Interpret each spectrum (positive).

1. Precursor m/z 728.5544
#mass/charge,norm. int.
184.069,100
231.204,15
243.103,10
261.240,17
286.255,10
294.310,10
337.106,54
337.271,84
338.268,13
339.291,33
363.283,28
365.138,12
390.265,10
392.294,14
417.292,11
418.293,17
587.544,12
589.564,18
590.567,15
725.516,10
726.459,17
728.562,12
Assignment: Tentative composition C41H79NO7P+. Retention 518 s.

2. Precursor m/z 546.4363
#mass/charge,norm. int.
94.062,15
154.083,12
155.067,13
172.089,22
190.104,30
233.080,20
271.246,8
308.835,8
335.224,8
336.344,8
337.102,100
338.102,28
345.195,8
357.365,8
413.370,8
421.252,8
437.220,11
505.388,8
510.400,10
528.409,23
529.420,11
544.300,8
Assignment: Tentative composition C30H60NO7+. A better scan would help confirm this. Some main peaks are unassigned, so the spectrum may be mixed. Retention 518 s.

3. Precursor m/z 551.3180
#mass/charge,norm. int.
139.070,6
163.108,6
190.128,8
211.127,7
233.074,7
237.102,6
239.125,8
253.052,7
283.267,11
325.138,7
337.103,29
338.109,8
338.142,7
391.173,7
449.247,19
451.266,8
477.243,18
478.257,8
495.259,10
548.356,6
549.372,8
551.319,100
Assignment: Tentative composition C28H48NaO9+. This ion alone may not settle the call. Retention 523 s.

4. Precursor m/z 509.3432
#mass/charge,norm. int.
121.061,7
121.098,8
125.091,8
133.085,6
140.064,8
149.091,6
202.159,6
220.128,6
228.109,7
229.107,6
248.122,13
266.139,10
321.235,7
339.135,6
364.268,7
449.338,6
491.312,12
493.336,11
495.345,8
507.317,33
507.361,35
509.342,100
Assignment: Tentative composition C27H50NaO7+. This ion alone may not settle the call. Retention 535 s.

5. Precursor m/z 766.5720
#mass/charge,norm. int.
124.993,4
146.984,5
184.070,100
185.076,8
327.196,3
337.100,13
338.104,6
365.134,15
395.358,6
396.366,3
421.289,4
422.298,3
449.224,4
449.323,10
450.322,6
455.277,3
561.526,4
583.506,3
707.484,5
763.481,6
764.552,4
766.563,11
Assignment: Ion formula C44H81NO7P+; adduct and structure open. Retention 535 s.

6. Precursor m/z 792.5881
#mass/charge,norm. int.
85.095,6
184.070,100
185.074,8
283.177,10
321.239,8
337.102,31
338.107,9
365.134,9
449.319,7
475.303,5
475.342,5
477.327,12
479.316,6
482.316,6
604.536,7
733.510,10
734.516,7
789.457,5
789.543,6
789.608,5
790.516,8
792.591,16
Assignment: Tentative composition C46H83NO7P+. Retention 536 s.

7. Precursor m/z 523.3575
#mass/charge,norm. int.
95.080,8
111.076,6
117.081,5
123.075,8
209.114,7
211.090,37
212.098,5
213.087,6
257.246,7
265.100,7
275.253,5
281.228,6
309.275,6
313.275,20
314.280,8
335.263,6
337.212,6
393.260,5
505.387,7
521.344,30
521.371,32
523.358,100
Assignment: Ion formula C28H52NaO7+; adduct and structure open. A better scan would help confirm this. Retention 538 s.

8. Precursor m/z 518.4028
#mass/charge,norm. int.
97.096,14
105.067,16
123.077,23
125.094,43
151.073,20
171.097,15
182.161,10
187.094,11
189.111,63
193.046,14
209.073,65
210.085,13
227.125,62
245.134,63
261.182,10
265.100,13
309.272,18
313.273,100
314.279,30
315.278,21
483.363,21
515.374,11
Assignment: Ion formula C28H56NO7+; adduct and structure open. A better scan would help confirm this. Retention 540 s.

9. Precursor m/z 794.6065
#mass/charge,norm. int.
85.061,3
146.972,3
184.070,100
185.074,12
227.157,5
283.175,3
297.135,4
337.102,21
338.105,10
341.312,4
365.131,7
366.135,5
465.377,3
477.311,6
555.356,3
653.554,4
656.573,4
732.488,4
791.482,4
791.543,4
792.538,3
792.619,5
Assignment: Tentative composition C46H85NO7P+. A better scan would help confirm this. Retention 543 s.

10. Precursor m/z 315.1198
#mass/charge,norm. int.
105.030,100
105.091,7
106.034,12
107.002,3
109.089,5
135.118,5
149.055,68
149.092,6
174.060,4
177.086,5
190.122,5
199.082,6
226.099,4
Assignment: Ion formula C18H19O5+; adduct and structure open. A better scan would help confirm this. Some main peaks are unassigned, so the spectrum may be mixed. Retention 545 s.

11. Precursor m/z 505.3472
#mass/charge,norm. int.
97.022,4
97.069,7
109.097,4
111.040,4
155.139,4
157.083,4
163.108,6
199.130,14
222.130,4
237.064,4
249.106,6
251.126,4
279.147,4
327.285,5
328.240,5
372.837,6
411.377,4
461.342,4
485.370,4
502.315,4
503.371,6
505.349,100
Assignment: Tentative composition C28H50NaO6+. A better scan would help confirm this. Retention 561 s.

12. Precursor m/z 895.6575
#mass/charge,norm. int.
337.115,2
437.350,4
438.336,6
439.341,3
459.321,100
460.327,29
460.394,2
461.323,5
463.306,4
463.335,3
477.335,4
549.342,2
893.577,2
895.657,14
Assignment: Tentative composition C60H88NaO4+. (p = 0.53). Retention 562 s.
Peaks:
- 459.321 C30H44NaO2+
- 895.657 C60H88NaO4+ precursor

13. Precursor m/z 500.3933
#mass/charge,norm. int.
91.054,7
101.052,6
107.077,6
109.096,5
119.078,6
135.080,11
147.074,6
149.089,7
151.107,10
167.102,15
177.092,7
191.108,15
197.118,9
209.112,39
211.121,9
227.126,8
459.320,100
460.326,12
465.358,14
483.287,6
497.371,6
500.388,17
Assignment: Tentative composition C28H54NO6+. Some main peaks are unassigned, so the spectrum may be mixed. Retention 562 s.

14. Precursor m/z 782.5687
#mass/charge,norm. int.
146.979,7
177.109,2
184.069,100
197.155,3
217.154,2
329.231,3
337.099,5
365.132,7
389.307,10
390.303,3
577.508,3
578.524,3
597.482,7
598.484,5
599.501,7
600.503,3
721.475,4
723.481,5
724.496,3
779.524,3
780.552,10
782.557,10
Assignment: Ion formula C44H81NO8P+; adduct and structure open. Retention 567 s.

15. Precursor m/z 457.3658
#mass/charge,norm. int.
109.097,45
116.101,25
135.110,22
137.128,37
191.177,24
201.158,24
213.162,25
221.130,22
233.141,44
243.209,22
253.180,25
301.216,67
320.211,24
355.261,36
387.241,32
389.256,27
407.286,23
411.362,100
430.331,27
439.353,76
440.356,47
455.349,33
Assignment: Ion C30H49O3+, likely [M+H]+ of C30H48O3; structure open. Some main peaks are unassigned, so the spectrum may be mixed. Retention 569 s.

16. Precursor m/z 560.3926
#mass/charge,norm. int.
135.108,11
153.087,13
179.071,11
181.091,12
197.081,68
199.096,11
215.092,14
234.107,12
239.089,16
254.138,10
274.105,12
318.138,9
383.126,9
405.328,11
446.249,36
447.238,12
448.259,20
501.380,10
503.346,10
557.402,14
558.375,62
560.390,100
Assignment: Tentative composition C31H55NNaO6+. A better scan would help confirm this. Retention 572 s.

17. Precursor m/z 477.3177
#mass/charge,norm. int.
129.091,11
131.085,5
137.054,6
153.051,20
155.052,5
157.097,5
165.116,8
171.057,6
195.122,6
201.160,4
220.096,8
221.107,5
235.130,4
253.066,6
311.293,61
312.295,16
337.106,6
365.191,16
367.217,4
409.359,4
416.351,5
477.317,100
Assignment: Ion C26H46NaO6+, likely [M+Na]+ of C26H46O6; structure open. A better scan would help confirm this. (p = 0.82). Retention 572 s.
Peaks:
- 129.091 C7H13O2+
- 131.085 C10H11+
- 153.051 C6H10NaO3+
- 195.122 C8H19O5+
- 235.130 C12H20NaO3+
- 311.293 C20H39O2+
- 365.191 C18H30NaO6+
- 477.317 C26H46NaO6+ precursor

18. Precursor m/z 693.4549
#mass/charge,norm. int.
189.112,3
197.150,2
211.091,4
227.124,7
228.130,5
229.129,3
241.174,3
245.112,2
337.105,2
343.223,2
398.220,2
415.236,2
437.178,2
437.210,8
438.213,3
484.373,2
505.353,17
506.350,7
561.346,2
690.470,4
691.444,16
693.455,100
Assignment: Ion formula C37H66NaO10+; adduct and structure open. A better scan would help confirm this. Retention 573 s.

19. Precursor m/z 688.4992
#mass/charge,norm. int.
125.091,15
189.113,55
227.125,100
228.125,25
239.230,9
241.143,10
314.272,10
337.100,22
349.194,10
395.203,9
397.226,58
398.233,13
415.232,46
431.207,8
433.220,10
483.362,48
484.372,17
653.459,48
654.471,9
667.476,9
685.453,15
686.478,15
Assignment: Ion formula C37H70NO10+; adduct and structure open. A better scan would help confirm this. Retention 573 s.

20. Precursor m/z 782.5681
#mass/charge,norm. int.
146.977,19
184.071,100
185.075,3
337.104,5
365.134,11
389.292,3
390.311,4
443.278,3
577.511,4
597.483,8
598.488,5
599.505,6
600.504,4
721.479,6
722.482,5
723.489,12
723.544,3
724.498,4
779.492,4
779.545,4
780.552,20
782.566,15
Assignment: Tentative composition C44H81NO8P+. Retention 574 s.

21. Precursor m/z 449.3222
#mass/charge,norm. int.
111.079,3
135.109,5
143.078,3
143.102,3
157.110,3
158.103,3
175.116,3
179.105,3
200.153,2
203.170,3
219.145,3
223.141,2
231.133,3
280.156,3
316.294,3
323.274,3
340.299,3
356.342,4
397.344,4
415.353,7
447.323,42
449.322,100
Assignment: Tentative composition C25H46NaO5+. This ion alone may not settle the call. Retention 574 s.

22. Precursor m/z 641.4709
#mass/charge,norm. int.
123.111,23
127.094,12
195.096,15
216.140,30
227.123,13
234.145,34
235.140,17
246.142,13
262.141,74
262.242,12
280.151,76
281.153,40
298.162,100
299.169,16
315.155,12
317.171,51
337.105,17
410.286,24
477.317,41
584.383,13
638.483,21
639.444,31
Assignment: Candidate ion formulas, none certain: C35H65N2O8+, score 0.28. Retention 575 s.

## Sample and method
Organism or sample type: Homo sapiens
Mass spectrometer: maXis
Study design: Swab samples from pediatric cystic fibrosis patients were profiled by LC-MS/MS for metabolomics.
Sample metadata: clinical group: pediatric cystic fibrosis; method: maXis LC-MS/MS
Data set: Pediatric CF samples
Repository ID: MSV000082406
